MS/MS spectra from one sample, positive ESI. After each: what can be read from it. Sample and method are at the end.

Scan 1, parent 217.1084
73.0273 ... 6 <C3H5O2+>, 74.0234 ... 3, 83.0488 ... 5 <C5H7O+>, 85.0277 ... 27 <C4H5O2+>, 111.0435 ... 88 <C6H7O2+>, 112.0465 ... 4
139.0385 ... 36 <C7H7O3+ (loss of C3H10O2)>, 157.0490 ... 100 <C7H9O4+ (loss of C3H8O)>, 199.0952 ... 9 <C10H15O4+ (loss of H2O)>
Annotation: Ion formula probably C10H17O5+. tR 2.8 min.

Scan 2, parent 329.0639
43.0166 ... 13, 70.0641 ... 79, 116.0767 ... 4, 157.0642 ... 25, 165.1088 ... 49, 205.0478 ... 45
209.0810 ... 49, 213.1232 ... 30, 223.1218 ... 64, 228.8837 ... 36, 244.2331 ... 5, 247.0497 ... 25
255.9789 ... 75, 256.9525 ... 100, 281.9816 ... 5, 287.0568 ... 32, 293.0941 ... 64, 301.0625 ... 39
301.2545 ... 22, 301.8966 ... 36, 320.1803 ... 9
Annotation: Small ions: 70.0641 C4H8N+, 43.0166 C2H3O+. No confident formula. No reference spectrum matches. tR 3.0 min.

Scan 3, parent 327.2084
44.0489 ... 6 <C2H6N+>, 58.0649 ... 43 <C3H8N+>, 70.0643 ... 9 <C4H8N+>, 105.0689 ... 7 <C8H9+>, 107.0485 ... 100 <C7H7O+>, 111.0910 ... 6 <C6H11N2+>
133.0635 ... 11 <C9H9O+>, 150.0915 ... 11 <C9H12NO+>
Annotation: [M+H]+ of C20H26N2O2; best candidate, uncertain: CN1CC(Cc2ccc(O)cc2)N(C)CC1Cc1ccc(O)cc1. tR 2.9 min.
Candidates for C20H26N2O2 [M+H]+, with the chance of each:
  CN1CC(Cc2ccc(O)cc2)N(C)CC1Cc1ccc(O)cc1 (0.64)
  something else (0.36)

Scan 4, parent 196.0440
44.9786 ... 17 <CHS+>, 82.0649 ... 9 <C5H8N+>, 85.9460 ... 7, 106.0647 ... 11 <C7H8N+ (loss of C2H2O2S)>, 108.9608 ... 32, 113.9386 ... 9
121.9993 ... 10, 122.0582 ... 25, 123.0258 ... 15 <C7H7S+ (loss of C2H3NO2)>, 123.0670 ... 24 <C7H9NO+•>, 129.0682 ... 9, 132.9964 ... 10
134.0612 ... 63, 137.0029 ... 28, 137.0249 ... 14, 150.9149 ... 8, 154.0305 ... 29 <C7H8NOS+ (loss of C2H2O)>, 162.0543 ... 8 <C9H8NO2+ (loss of H2S)>
162.9307 ... 7, 163.0588 ... 21, 178.0315 ... 100 <C9H8NOS+ (loss of H2O)>, 196.0438 ... 14 <C9H10NO2S+ (precursor)>
Annotation: Ion formula probably C9H10NO2S+. tR 3.2 min.

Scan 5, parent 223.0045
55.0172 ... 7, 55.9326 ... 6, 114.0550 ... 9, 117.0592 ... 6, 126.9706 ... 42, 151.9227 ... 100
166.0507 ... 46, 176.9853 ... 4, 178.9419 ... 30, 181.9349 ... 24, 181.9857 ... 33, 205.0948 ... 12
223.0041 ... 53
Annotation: Small ions: 55.0172 C3H3O+. No confident formula. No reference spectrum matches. tR 2.6 min.

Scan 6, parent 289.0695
72.0794 ... 55, 72.0882 ... 12, 107.0476 ... 100, 107.0903 ... 3, 111.0461 ... 10, 130.0852 ... 36
145.0625 ... 85 <C8H10NaO+>, 152.9786 ... 26 <C4H2NaO5+>, 183.0397 ... 29 <C10H8NaO2+>, 190.1316 ... 71, 191.0422 ... 15, 203.0336 ... 54 <C11H7O4+ (loss of C2H7NaO2)>
212.9492 ... 6, 229.0654 ... 56, 229.1605 ... 4, 289.0687 ... 35 <C13H14NaO6+ (precursor)>
Annotation: Ion formula probably C13H14NaO6+. This ion alone may not settle the call. tR 2.2 min.

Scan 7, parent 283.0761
95.0497 ... 5 <C6H7O+>, 110.0589 ... 14 <C6H8NO+>, 118.0636 ... 6 <C8H8N+>, 139.0196 ... 3, 146.0595 ... 36 <C9H8NO+>, 147.0676 ... 100 <C9H9NO+•>
148.0735 ... 3, 154.0301 ... 4, 165.0241 ... 10, 180.0471 ... 24 <C9H10NOS+>
Annotation: C12H15N2O4S+; most likely C12H14N2O4S as [M+H]+. No structure assigned. tR 2.8 min.

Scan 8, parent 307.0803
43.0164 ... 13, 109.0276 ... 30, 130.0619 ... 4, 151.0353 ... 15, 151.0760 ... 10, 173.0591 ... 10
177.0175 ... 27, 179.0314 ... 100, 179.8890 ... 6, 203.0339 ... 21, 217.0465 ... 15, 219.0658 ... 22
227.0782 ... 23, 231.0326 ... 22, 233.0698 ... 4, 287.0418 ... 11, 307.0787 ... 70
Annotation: Small ions: 151.0760 C9H11O2+, 43.0164 C2H3O+. No confident formula. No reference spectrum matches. tR 2.9 min.

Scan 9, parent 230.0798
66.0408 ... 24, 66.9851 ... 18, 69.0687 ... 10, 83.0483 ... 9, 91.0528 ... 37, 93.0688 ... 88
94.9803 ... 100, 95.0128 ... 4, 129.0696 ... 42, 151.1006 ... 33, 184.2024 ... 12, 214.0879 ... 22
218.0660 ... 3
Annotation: Ion formula probably C11H13NNaO3+. tR 3.0 min.

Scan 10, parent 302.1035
79.0536 ... 5 <C6H7+>, 86.0963 ... 100, 103.0538 ... 17 <C8H7+>, 107.0483 ... 23 <C7H7O+>, 108.0440 ... 14 <C6H6NO+>, 127.1306 ... 8
131.0485 ... 46 <C9H7O+>, 132.1001 ... 10, 136.0396 ... 12 <C7H6NO2+>, 143.1176 ... 45, 149.0602 ... 6 <C9H9O2+>, 154.0498 ... 8 <C7H8NO3+>
171.1139 ... 11, 202.0882 ... 5, 212.0860 ... 8, 213.1222 ... 5, 223.0807 ... 5, 240.0776 ... 6
256.0963 ... 73 <C15H14NO3+ (loss of CH2O2)>, 284.0921 ... 69 <C16H14NO4+ (loss of H2O)>, 302.1013 ... 15 <C16H16NO5+ (precursor)>
Annotation: C16H16NO5+; most likely C16H15NO5 as [M+H]+. No structure assigned. tR 2.8 min.

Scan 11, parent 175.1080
86.0963 ... 100 <C5H12N+ (loss of C2H3NO3)>, 129.1015 ... 12 <C6H13N2O+ (loss of CH2O2)>, 132.1017 ... 23 <C6H14NO2+ (loss of HNCO)>
Annotation: [M+H]+ of C7H14N2O3; a weak lead is 2-(carbamoylamino)-3-methylpentanoic acid, CCC(C)C(NC(N)=O)C(=O)O or something close to it. Class: Carboxylic acids and derivatives. tR 2.5 min.
Candidates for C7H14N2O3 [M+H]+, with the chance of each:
  2-(carbamoylamino)-3-methylpentanoic acid, CCC(C)C(NC(N)=O)C(=O)O (0.40)
  CC(C)CC(NC(N)=O)C(=O)O (0.04)
  something else (0.56)

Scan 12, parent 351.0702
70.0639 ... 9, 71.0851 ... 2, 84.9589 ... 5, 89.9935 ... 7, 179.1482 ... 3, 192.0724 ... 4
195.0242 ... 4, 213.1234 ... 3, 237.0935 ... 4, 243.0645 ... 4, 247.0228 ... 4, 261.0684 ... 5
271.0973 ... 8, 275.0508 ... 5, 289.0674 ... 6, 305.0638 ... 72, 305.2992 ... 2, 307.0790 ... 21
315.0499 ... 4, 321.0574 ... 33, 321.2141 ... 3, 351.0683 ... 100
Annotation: Mass differences fit CH2O to 321.0574, CO2 to 307.0790, CH2O2 to 305.0638. Small ions: 70.0639 C4H8N+. No confident formula. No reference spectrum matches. tR 2.4 min.

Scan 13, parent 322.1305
43.0167 ... 9 <C2H3O+>, 55.0174 ... 11 <C3H3O+>, 55.0533 ... 7 <C4H7+>, 73.0273 ... 16 <C3H5O2+>, 79.0542 ... 9 <C6H7+>, 83.0116 ... 6 <C4H3O2+>
85.0281 ... 5 <C4H5O2+>, 91.0533 ... 100 <C7H7+>, 92.0579 ... 5, 102.0546 ... 6 <C4H8NO2+>, 103.0527 ... 30 <C8H7+>, 111.0429 ... 11 <C6H7O2+>
120.0801 ... 25 <C8H10N+>, 128.0596 ... 4, 130.0661 ... 13, 131.0851 ... 6 <C10H11+>, 141.0695 ... 5 <C11H9+>, 143.0709 ... 4 <C7H11O3+>
158.0953 ... 18 <C11H12N+>, 168.0807 ... 11 <C12H10N+>, 183.0797 ... 6 <C13H11O+>, 186.0910 ... 22 <C12H12NO+>
Annotation: C16H20NO6+; most likely C16H19NO6 as [M+H]+. No structure assigned. tR 3.2 min.

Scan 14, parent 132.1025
61.0114 ... 15, 62.9285 ... 21, 69.0690 ... 13 <C5H9+ (loss of CH5NO2)>, 86.0961 ... 100 <C5H12N+ (loss of CH2O2)>, 88.0128 ... 17, 90.9779 ... 32
101.9386 ... 16, 105.0050 ... 4, 132.0999 ... 11
Annotation: C6H14NO2+; most likely C6H13NO2 as [M+H]+. No structure assigned. Class: Carboxylic acids and derivatives. This scan alone may not settle the call. tR 2.5 min.
Candidates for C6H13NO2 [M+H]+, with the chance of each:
  Leucine, CC(C)CC(N)C(=O)O (0.49)
  Isoleucine, CCC(C)C(N)C(=O)O (0.09)
  something else (0.42)

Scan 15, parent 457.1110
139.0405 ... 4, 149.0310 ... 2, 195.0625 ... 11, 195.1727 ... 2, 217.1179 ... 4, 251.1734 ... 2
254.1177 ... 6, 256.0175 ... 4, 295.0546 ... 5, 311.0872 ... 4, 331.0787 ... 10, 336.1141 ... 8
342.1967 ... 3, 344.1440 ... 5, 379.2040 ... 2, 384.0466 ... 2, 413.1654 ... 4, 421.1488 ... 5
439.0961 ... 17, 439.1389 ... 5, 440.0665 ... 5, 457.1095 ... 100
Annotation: Mass differences fit H2O to 439.0961, C6H10O5 to 295.0546. No confident formula. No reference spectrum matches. tR 3.4 min.

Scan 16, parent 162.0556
41.0374 ... 3, 63.0222 ... 14 <C5H3+ (loss of C4H5NO2)>, 65.0377 ... 7 <C5H5+ (loss of C4H3NO2)>, 66.0325 ... 3, 68.9965 ... 11 <C3HO2+ (loss of C6H7N)>, 77.0379 ... 8 <C6H5+ (loss of C3H3NO2)>
89.0383 ... 100 <C7H5+ (loss of C2H3NO2)>, 116.0491 ... 39 <C8H6N+ (loss of CH2O2)>, 120.0427 ... 4, 144.0447 ... 6 <C9H6NO+ (loss of H2O)>
Annotation: [M+H]+ of C9H7NO2; best candidate, uncertain: 2,4-Quinolinediol, Oc1cc(O)c2ccccc2n1. Class: Quinolines and derivatives. tR 3.2 min.
Candidates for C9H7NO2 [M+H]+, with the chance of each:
  2,4-Quinolinediol, Oc1cc(O)c2ccccc2n1 (0.61)
  2,8-Quinolinediol, O=c1ccc2cccc(O)c2[nH]1 (0.04)
  something else (0.35)

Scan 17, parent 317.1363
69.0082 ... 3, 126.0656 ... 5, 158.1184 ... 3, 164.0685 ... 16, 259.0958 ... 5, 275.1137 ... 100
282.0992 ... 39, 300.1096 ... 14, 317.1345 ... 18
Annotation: No confident formula. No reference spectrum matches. tR 2.5 min.

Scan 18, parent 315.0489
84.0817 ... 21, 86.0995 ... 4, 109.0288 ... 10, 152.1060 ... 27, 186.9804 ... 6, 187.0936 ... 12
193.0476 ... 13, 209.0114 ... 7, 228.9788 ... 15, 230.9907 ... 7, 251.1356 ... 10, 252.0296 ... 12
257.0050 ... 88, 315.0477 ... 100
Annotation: Small ions: 109.0288 C6H5O2+, 84.0817 C5H10N+. No confident formula. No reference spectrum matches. tR 2.5 min.

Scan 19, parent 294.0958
116.0695 ... 17 <C5H10NO2+>, 133.1018 ... 3, 138.0519 ... 7 <C5H9NNaO2+>, 151.0343 ... 8, 182.1166 ... 5 <C10H16NO2+>, 197.0417 ... 25 <C7H10NaO5+ (loss of C5H7NO)>
214.9942 ... 3, 248.0890 ... 81 <C11H15NNaO4+ (loss of CH2O2)>, 258.0781 ... 4, 294.0943 ... 100 <C12H17NNaO6+ (precursor)>
Annotation: C12H17NNaO6+; most likely C12H17NO6 as [M+Na]+. No structure assigned. This ion alone may not settle the call. tR 2.7 min.

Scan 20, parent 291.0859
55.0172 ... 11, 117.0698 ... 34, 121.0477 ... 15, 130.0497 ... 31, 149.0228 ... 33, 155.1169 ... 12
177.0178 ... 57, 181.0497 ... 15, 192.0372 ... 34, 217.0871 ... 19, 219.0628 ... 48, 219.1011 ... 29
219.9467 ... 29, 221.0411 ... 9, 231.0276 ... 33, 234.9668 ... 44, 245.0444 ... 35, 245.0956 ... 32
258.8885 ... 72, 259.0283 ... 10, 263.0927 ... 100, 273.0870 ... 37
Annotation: Small ions: 130.0497 C5H8NO3+, 117.0698 C9H9+, 55.0172 C3H3O+. No confident formula. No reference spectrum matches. tR 2.8 min.

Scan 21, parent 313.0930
43.0166 ... 7 <C2H3O+>, 55.0174 ... 100 <C3H3O+>, 105.0691 ... 12 <C8H9+>, 109.0273 ... 16 <C6H5O2+>, 115.0544 ... 7 <C9H7+>, 117.0701 ... 16 <C9H9+>
121.0630 ... 8, 129.0701 ... 10 <C10H9+>, 133.0638 ... 8 <C9H9O+>, 141.0695 ... 11 <C11H9+>, 159.0473 ... 6, 159.0805 ... 16 <C11H11O+>
175.0377 ... 10 <C10H7O3+>, 175.0767 ... 6, 177.0546 ... 6 <C10H9O3+>, 185.0594 ... 20 <C12H9O2+>, 189.0541 ... 9 <C11H9O3+>, 195.0663 ... 21
203.0692 ... 44 <C12H11O3+>, 225.9419 ... 13, 243.9478 ... 6, 249.0747 ... 9 <C13H13O5+ (loss of CH2O2 + H2O)>
Annotation: Ion formula probably C14H17O8+. tR 2.3 min.

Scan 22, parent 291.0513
43.0166 ... 64 <C2H3O+>, 67.0529 ... 41, 68.9968 ... 52 <C3HO2+>, 77.0020 ... 16, 91.0530 ... 79 <C7H7+>, 105.0334 ... 24 <C7H5O+>
105.0686 ... 23, 115.0539 ... 14 <C9H7+>, 117.0686 ... 15, 121.0637 ... 32, 129.0666 ... 19, 143.0477 ... 26 <C10H7O+>
147.0418 ... 38, 171.0448 ... 20 <C11H7O2+>, 173.0594 ... 27 <C11H9O2+>, 174.0312 ... 100 <C10H6O3+•>, 175.0385 ... 25 <C10H7O3+>, 199.0387 ... 41 <C12H7O3+ (loss of C2H4O4)>
203.0335 ... 20 <C11H7O4+ (loss of C3H4O3)>, 205.0114 ... 26, 213.0150 ... 33, 231.0276 ... 37 <C12H7O5+ (loss of C2H4O2)>
Annotation: Ion formula probably C14H11O7+. tR 3.3 min.
Candidates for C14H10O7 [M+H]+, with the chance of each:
  COc1oc(C)c2c1C(=O)c1c(O)c(O)cc(O)c1C2=O (0.14)
  Isofuranonaphthoquinone E, COc1c(O)c(O)c2c(c1O)C(=O)c1coc(C)c1C2=O (0.10)
  Isofuranonaphthoquinone F, COc1c(O)c(O)c2c(c1O)C(=O)c1c(coc1C)C2=O (0.10)
  something else (0.66)

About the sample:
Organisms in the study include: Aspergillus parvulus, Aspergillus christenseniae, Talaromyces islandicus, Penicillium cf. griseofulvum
Instrument: 6545 Q-TOF LC/MS
Study: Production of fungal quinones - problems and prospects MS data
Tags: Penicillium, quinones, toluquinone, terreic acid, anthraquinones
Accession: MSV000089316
